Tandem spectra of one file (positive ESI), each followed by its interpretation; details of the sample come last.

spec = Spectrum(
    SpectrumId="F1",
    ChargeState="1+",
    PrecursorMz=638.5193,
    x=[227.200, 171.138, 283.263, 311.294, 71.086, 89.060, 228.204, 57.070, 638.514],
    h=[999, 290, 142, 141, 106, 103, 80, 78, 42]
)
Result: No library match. Candidate ion formulas, none certain: C34H72NO9+ 0.71. Top candidate: [M+NH4]+ of C34H68O9. Fragments with one fitting formula: 171.138 C10H19O2+, 89.060 C4H9O2+, 71.086 C5H11+. Retention time: 9.5 min.

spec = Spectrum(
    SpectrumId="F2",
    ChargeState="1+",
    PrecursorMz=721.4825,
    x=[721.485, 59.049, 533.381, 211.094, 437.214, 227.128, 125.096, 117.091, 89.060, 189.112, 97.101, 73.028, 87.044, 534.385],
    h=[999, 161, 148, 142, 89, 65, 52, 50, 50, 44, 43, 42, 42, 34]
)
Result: Ion formula probably C39H70NaO10+. Retention time: 9.5 min.

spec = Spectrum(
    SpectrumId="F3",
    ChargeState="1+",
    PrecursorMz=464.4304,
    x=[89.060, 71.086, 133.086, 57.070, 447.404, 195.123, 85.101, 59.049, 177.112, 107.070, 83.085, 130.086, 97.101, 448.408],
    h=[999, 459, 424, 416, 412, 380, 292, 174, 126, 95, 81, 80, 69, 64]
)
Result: Tentatively 2-[2-[2-(2-octadecoxyethoxy)ethoxy]ethoxy]ethanol, CCCCCCCCCCCCCCCCCCOCCOCCOCCOCCO or a related isomer (C26H54O5, [M+NH4]+). Class: Organooxygen compounds. Confidence 0.52. Retention time: 9.5 min.
Candidates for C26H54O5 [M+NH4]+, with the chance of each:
  2-[2-[2-(2-octadecoxyethoxy)ethoxy]ethoxy]ethanol, CCCCCCCCCCCCCCCCCCOCCOCCOCCOCCO (42%)
  not listed (58%)

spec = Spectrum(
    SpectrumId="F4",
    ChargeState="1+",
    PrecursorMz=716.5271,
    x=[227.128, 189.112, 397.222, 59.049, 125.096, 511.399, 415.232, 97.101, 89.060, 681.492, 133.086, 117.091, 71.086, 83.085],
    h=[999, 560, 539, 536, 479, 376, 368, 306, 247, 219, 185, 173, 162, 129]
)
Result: Ion formula probably C39H74NO10+. Retention time: 9.5 min.

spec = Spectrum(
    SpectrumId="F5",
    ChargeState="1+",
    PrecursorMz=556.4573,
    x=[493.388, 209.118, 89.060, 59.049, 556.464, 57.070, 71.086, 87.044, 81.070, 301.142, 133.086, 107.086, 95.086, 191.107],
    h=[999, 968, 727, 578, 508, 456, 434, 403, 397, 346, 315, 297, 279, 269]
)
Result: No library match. Formula: undetermined. Fragments with one fitting formula: 89.060 C4H9O2+, 59.049 C3H7O+, 57.070 C4H9+. Often a marker: 89.060 (polyethylene glycol unit); isomers are possible. Retention time: 9.5 min.

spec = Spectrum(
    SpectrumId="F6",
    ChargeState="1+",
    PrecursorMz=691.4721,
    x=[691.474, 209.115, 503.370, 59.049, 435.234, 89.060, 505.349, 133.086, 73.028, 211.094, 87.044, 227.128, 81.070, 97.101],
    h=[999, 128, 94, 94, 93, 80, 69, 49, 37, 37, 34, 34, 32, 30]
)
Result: Ion formula probably C38H68NaO9+. Retention time: 9.5 min.

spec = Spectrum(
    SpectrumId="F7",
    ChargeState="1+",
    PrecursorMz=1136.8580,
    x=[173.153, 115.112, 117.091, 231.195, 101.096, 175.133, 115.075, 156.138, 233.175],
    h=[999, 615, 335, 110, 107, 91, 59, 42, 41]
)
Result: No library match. Formula: undetermined. Fragments with one fitting formula: 173.153 C10H21O2+, 117.091 C6H13O2+, 115.112 C7H15O+. Retention time: 9.5 min.

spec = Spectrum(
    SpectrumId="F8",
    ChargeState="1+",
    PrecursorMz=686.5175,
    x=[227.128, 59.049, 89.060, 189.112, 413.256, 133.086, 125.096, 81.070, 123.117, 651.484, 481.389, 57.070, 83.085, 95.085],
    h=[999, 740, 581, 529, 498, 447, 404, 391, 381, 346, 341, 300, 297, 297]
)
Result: Ion formula probably C38H72NO9+. Retention time: 9.5 min.

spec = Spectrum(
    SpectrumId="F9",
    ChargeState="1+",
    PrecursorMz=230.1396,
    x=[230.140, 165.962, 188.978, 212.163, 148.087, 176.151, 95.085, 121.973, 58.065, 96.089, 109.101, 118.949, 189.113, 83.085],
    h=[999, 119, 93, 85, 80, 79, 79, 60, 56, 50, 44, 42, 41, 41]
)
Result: The ion is C12H16N5+. This scan alone may not settle the call. Retention time: 9.5 min.

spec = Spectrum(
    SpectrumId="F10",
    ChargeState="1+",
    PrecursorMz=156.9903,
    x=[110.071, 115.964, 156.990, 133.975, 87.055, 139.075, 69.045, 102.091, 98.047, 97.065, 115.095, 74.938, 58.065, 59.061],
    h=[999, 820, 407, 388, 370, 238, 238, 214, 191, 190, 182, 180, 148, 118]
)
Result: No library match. Formula: undetermined. Retention time: 9.6 min.

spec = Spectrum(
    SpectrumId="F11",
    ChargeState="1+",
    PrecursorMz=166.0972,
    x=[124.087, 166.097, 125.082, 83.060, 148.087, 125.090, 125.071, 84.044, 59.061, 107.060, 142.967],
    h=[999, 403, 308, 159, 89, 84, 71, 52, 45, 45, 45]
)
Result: Likely formula C8H11N3O ([M+H]+, ion C8H12N3O+). Confidence 0.89. Retention time: 9.6 min.
Candidates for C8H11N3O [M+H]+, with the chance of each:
  N-(2,5-dimethylpyrimidin-4-yl)acetamide, CC(=O)Nc1nc(C)ncc1C (in silico) (9%)
  CC(=O)Nc1cnc(C)nc1C (in silico) (4%)
  CC(=O)Nc1nc(C)cnc1C (in silico) (4%)
  not listed (83%)

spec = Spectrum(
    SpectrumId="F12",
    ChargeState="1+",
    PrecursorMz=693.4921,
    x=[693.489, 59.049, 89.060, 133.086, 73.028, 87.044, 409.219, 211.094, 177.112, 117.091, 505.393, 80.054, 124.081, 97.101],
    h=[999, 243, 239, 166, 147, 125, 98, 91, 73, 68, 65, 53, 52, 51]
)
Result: Ion formula probably C38H70NaO9+. Retention time: 9.6 min.

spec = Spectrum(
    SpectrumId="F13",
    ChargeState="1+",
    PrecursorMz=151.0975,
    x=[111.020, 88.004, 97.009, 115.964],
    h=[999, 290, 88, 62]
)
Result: Ion formula probably C7H11N4+. This scan alone may not settle the call. Much of the strong signal is not assigned to this ion. Retention time: 9.6 min.

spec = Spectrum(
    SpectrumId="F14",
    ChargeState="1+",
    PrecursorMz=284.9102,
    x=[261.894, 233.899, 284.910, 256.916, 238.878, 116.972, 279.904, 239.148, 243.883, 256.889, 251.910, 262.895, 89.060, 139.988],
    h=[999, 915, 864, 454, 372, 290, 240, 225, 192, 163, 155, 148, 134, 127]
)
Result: Reads as inorganic or metal-containing ion. Confidence 0.80. Retention time: 9.6 min.

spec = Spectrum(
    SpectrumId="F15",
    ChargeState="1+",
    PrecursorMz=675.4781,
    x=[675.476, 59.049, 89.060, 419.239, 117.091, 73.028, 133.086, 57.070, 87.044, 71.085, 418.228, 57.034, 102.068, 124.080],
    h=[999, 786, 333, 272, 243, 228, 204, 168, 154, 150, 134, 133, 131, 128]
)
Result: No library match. Formula: undetermined. Fragments with one fitting formula: 117.091 C6H13O2+, 89.060 C4H9O2+, 59.049 C3H7O+. Often a marker: 89.060 (polyethylene glycol unit); isomers are possible. Retention time: 9.6 min.

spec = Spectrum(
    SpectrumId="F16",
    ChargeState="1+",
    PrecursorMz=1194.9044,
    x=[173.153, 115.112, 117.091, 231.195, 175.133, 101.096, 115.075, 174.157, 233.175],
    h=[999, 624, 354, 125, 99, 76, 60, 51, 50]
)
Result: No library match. Formula: undetermined. Fragments with one fitting formula: 173.153 C10H21O2+, 117.091 C6H13O2+, 115.112 C7H15O+. Retention time: 9.7 min.

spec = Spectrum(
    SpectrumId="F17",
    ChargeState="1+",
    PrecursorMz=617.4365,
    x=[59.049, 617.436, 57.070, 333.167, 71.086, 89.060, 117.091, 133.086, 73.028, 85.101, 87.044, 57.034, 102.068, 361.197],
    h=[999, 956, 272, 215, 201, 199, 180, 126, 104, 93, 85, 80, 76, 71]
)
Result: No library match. Candidate ion formulas, none certain: C32H61N2O9+ 0.21. Fragments with one fitting formula: 71.086 C5H11+, 59.049 C3H7O+, 57.070 C4H9+. Retention time: 9.7 min.

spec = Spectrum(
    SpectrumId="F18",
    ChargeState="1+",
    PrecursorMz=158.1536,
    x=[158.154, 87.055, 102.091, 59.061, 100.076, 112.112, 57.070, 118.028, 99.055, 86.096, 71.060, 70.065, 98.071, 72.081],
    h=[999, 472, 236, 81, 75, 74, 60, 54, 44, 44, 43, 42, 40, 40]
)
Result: Likely formula C9H19NO ([M+H]+, ion C9H20NO+). Retention time: 9.7 min.

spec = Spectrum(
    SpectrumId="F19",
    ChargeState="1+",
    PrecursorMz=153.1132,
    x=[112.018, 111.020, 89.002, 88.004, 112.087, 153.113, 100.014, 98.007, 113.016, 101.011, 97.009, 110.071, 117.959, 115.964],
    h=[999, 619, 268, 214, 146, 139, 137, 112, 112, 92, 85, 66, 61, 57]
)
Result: The ion is C7H13N4+. This scan alone may not settle the call. Much of the strong signal is not assigned to this ion. Retention time: 9.8 min.

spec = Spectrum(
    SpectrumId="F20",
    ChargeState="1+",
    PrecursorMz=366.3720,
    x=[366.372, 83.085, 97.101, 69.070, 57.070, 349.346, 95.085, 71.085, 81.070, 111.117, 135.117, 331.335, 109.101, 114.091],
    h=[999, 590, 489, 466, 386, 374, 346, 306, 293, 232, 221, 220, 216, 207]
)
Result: Likely formula C24H47NO ([M+H]+, ion C24H48NO+). Class: Fatty Acyls. Confidence 0.95. Retention time: 9.8 min.

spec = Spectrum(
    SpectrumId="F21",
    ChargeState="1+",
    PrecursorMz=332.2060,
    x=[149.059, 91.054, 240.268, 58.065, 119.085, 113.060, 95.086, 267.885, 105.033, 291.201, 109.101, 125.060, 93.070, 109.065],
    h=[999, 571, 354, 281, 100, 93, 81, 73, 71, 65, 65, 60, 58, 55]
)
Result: Ion formula probably C16H30NO6+. The call may need more than this one scan. Confidence 0.69. Retention time: 9.8 min.

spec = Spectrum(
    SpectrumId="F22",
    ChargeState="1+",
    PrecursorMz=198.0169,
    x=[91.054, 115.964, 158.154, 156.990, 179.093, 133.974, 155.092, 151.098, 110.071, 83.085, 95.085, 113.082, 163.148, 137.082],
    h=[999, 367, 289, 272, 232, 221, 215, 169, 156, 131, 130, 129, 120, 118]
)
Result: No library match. Formula: undetermined. Retention time: 9.8 min.

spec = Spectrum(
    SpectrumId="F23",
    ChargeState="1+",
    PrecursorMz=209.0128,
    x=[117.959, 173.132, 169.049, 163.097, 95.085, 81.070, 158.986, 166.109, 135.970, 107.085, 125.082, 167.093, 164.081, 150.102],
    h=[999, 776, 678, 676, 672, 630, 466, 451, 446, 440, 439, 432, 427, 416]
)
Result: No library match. Formula: undetermined. Retention time: 9.8 min.

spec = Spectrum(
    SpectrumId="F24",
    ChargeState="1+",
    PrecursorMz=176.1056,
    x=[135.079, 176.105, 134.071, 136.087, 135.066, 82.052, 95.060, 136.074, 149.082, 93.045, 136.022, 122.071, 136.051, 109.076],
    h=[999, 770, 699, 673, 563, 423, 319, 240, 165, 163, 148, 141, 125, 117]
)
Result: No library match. Formula: undetermined. Fragments with one fitting formula: 136.087 C7H10N3+, 135.066 C6H7N4+, 134.071 C7H8N3+. Retention time: 9.8 min.

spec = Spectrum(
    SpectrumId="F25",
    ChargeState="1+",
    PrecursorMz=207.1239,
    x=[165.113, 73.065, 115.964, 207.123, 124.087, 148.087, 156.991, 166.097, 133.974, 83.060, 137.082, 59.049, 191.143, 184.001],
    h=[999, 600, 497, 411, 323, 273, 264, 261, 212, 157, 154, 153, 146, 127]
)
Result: Ion formula probably C10H15N4O+. Confidence 0.81. Retention time: 9.9 min.

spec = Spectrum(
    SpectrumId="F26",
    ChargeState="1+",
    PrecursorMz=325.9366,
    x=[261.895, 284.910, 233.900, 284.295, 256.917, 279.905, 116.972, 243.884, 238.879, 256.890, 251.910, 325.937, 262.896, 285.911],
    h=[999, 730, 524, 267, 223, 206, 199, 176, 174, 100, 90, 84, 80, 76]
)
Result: Reads as inorganic or metal-containing ion. Confidence 0.80. Retention time: 9.9 min.

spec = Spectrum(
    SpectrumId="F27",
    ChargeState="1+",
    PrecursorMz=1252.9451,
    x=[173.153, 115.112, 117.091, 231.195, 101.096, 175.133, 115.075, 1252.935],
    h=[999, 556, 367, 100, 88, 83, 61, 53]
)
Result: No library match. Formula: undetermined. Fragments with one fitting formula: 173.153 C10H21O2+, 117.091 C6H13O2+, 115.112 C7H15O+. Retention time: 9.9 min.

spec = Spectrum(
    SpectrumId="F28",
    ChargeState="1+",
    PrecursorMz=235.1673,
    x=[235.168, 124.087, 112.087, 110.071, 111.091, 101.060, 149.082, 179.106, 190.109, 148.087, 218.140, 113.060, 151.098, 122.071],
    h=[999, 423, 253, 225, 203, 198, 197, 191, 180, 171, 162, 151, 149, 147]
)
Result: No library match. Candidate ion formulas, none certain: C11H19N6+ 0.38. Losses from the precursor: NH3 to 218.140, C2H7N to 190.109. Fragments with one fitting formula: 124.087 C6H10N3+, 112.087 C5H10N3+, 110.071 C5H8N3+. Often a marker: 110.071 (histidine immonium); isomers are possible. Retention time: 9.9 min.

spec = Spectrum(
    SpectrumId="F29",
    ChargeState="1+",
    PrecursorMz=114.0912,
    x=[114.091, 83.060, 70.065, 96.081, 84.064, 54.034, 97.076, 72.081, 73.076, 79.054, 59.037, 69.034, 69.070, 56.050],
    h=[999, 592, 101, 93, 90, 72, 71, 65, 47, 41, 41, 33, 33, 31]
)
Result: Likely formula C6H11NO ([M+H]+, ion C6H12NO+). Retention time: 10.0 min.

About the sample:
Source given for the study: built environment
Instrument: Q Exactive
Preparation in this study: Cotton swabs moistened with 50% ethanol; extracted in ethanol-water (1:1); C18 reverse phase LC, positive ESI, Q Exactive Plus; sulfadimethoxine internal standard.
This injection: extract: 50% ethanol; setting: teaching building; surface location: garbage_can; material: plastic surface swab; method: C18 positive ESI Q Exactive Plus
Project: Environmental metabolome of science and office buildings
